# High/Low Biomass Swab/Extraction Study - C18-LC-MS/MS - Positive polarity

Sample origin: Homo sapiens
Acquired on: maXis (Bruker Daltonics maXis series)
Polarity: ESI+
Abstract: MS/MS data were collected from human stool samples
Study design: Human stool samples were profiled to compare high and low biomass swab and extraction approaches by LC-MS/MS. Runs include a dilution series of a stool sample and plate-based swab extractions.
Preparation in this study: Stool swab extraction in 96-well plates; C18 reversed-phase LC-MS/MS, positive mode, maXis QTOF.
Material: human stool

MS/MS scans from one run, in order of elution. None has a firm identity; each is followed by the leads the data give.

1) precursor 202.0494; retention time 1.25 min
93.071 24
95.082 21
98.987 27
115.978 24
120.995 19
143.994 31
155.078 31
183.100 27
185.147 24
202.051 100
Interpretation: By mass alone: 93.071 C7H9+.

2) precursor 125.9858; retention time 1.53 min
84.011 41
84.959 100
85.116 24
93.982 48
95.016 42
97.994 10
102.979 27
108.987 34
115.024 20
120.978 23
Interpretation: Reads as inorganic or metal-containing ion. This scan alone may not settle the call.

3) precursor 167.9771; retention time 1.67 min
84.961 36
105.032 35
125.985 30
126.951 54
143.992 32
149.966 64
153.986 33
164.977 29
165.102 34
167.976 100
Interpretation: Losses from the precursor: H2O to 149.966.

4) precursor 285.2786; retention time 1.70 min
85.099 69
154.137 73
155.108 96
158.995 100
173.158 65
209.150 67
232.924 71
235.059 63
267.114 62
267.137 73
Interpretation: No confident match or formula.

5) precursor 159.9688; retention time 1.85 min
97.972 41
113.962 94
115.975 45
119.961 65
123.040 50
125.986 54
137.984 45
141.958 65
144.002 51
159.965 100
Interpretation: Losses from the precursor: H2O to 141.958, CH2O2 to 113.962.

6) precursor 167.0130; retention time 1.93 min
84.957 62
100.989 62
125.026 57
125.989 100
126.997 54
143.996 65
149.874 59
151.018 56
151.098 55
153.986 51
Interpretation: Ion formula probably C11H3O2+. May be an in-source fragment. Much of the strong signal is not assigned to this ion.

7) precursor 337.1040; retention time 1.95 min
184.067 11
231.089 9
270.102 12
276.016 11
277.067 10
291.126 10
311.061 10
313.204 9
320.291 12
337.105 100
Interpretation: Ion formula probably C18H18NaO5+. Another ion of the same compound would help confirm this.

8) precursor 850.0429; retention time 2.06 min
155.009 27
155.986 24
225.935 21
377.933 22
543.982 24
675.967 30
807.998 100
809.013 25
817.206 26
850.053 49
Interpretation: Losses from the precursor: C3H6 to 807.998.

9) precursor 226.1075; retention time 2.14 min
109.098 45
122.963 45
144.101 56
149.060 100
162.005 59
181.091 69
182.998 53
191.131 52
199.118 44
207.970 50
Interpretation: Fragments: 149.060 C9H9O2+, 144.101 C7H14NO2+. Ion formula probably C11H16NO4+. Much of the strong signal is not assigned to this ion.

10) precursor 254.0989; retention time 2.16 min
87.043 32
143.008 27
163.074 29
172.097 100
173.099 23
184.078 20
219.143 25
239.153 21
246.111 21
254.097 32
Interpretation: Ion formula probably C10H17NNaO5+. Another ion of the same compound would help confirm this. Much of the strong signal is not assigned to this ion.

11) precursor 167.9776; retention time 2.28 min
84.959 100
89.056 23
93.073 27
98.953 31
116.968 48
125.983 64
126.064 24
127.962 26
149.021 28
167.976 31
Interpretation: No confident match or formula.

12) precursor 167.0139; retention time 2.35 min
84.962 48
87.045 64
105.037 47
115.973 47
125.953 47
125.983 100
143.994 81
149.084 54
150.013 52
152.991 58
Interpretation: No confident match or formula.

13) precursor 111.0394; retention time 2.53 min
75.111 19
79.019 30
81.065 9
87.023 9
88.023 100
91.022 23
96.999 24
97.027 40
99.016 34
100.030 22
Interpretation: No confident match or formula.

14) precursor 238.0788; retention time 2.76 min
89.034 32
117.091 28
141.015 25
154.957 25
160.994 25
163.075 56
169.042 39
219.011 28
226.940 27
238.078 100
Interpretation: Unassigned.

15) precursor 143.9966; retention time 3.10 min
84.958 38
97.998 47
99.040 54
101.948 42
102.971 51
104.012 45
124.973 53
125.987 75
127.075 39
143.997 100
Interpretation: Reads as inorganic or metal-containing ion. This scan alone may not settle the call.
